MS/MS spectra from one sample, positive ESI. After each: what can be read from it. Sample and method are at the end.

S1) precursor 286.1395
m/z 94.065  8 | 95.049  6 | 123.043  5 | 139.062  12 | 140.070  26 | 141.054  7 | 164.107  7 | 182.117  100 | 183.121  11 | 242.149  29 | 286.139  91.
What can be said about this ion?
Precursor loses CO2 to 242.149. Tentative formulas, best first: C12H20N3O5+ 0.80. Top candidate: [M+H]+ of C12H19N3O5. Assuming C12H20N3O5+: assigned ions: 242.149 C11H20N3O3+, 182.117 C10H16NO2+, 164.107 C10H14NO+, 141.054 C7H9O3+, 140.070 C7H10NO2+, 123.043 C7H7O2+, 95.049 C6H7O+, 94.065 C6H8N+. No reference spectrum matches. Eluted at 3.5 min.

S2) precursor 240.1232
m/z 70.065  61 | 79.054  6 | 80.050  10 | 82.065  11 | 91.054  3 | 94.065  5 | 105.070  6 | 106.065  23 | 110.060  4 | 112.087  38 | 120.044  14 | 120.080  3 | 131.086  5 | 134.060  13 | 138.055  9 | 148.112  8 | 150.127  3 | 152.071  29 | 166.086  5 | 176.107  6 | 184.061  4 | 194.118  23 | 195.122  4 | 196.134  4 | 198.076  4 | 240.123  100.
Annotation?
Tentative composition C12H18NO4+. (p = 0.88). Eluted at 4.1 min.
Peak formulas, by exact mass: m/z 240.123 C12H18NO4+ (precursor); m/z 198.076 C9H12NO4+; m/z 194.118 C11H16NO2+; m/z 184.061 C8H10NO4+; m/z 176.107 C11H14NO+; m/z 166.086 C9H12NO2+; m/z 152.071 C8H10NO2+; m/z 150.127 C10H16N+; m/z 148.112 C10H14N+; m/z 138.055 C7H8NO2+; m/z 134.060 C8H8NO+; m/z 131.086 C10H11+; m/z 120.080 C8H10N+; m/z 120.044 C7H6NO+; m/z 110.060 C6H8NO+; m/z 106.065 C7H8N+; m/z 105.070 C8H9+; m/z 94.065 C6H8N+; m/z 91.054 C7H7+; m/z 82.065 C5H8N+; m/z 80.050 C5H6N+; m/z 79.054 C6H7+; m/z 70.065 C4H8N+

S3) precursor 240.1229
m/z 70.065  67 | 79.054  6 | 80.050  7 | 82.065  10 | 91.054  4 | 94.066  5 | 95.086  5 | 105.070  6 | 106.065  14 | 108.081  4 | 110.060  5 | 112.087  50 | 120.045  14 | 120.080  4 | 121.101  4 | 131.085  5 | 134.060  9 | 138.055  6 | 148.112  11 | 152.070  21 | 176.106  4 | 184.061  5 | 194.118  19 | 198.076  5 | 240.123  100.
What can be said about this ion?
Tentative composition C12H18NO4+. (p = 0.88). Eluted at 4.1 min.
Peak formulas, by exact mass: m/z 240.123 C12H18NO4+ (precursor); m/z 198.076 C9H12NO4+; m/z 194.118 C11H16NO2+; m/z 184.061 C8H10NO4+; m/z 176.106 C11H14NO+; m/z 152.070 C8H10NO2+; m/z 148.112 C10H14N+; m/z 138.055 C7H8NO2+; m/z 134.060 C8H8NO+; m/z 131.085 C10H11+; m/z 121.101 C9H13+; m/z 120.080 C8H10N+; m/z 120.045 C7H6NO+; m/z 110.060 C6H8NO+; m/z 108.081 C7H10N+; m/z 106.065 C7H8N+; m/z 105.070 C8H9+; m/z 95.086 C7H11+; m/z 91.054 C7H7+; m/z 82.065 C5H8N+; m/z 80.050 C5H6N+; m/z 79.054 C6H7+; m/z 70.065 C4H8N+

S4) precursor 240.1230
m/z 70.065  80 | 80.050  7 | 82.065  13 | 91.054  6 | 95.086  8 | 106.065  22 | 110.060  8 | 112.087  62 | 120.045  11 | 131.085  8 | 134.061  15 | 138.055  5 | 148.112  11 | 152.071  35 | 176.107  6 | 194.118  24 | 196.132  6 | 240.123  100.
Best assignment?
Tentative composition C12H18NO4+. (p = 0.88). Eluted at 4.1 min.
Peak formulas, by exact mass: m/z 240.123 C12H18NO4+ (precursor); m/z 196.132 C11H18NO2+; m/z 194.118 C11H16NO2+; m/z 176.107 C11H14NO+; m/z 152.071 C8H10NO2+; m/z 148.112 C10H14N+; m/z 138.055 C7H8NO2+; m/z 134.061 C8H8NO+; m/z 131.085 C10H11+; m/z 120.045 C7H6NO+; m/z 110.060 C6H8NO+; m/z 106.065 C7H8N+; m/z 95.086 C7H11+; m/z 91.054 C7H7+; m/z 82.065 C5H8N+; m/z 80.050 C5H6N+; m/z 70.065 C4H8N+

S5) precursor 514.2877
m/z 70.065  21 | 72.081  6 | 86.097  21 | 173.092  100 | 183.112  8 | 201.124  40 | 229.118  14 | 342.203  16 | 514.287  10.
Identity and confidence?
Tentative composition C23H40N5O8+. This ion alone may not settle the call. (p = 0.69). Eluted at 4.5 min.
Peak formulas, by exact mass: m/z 514.287 C23H40N5O8+ (precursor); m/z 342.203 C16H28N3O5+; m/z 229.118 C10H17N2O4+; m/z 201.124 C9H17N2O3+; m/z 183.112 C9H15N2O2+; m/z 173.092 C7H13N2O3+; m/z 86.097 C5H12N+; m/z 72.081 C4H10N+; m/z 70.065 C4H8N+

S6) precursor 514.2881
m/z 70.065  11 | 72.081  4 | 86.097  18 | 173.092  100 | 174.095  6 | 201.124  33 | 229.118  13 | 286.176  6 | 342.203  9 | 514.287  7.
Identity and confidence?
Tentative composition C23H40N5O8+. This ion alone may not settle the call. (p = 0.54). Eluted at 4.5 min.
Peak formulas, by exact mass: m/z 514.287 C23H40N5O8+ (precursor); m/z 342.203 C16H28N3O5+; m/z 286.176 C13H24N3O4+; m/z 229.118 C10H17N2O4+; m/z 201.124 C9H17N2O3+; m/z 173.092 C7H13N2O3+; m/z 86.097 C5H12N+; m/z 72.081 C4H10N+; m/z 70.065 C4H8N+

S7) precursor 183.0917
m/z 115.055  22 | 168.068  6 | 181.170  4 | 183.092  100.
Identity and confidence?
Tentatively Harman, Cc1nccc2c1[nH]c1ccccc12 or a related isomer (C12H10N2, [M+H]+). (p = 0.52). Eluted at 4.6 min.
Peak formulas, by exact mass: m/z 183.092 C12H11N2+ (precursor); m/z 168.068 C11H8N2+•; m/z 115.055 C9H7+
Ranked candidates for C12H10N2 [M+H]+: Harman, Cc1nccc2c1[nH]c1ccccc12 (0.48); Marinoquinoline A, Cc1nc2ccccc2c2cc[nH]c12 (0.12); Marinoquinoline J, Cn1cc2nccc-2c2ccccc21 (0.07); not listed (0.33)

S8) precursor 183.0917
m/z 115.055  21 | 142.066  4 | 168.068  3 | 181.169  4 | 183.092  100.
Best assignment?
[M+H]+ of C12H10N2; best candidate, uncertain: Harman, Cc1nccc2c1[nH]c1ccccc12. (p = 0.63). Eluted at 4.9 min.
Peak formulas, by exact mass: m/z 183.092 C12H11N2+ (precursor); m/z 168.068 C11H8N2+•; m/z 142.066 C10H8N+; m/z 115.055 C9H7+
Ranked candidates for C12H10N2 [M+H]+: Harman, Cc1nccc2c1[nH]c1ccccc12 (0.63); Marinoquinoline A, Cc1nc2ccccc2c2cc[nH]c12 (0.08); not listed (0.29)

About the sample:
Organism or sample type: Pseudoalteromonas
MS platform: impact II
Material: bacterial culture from coral isolate
Extract: fresh (wet) material
Repository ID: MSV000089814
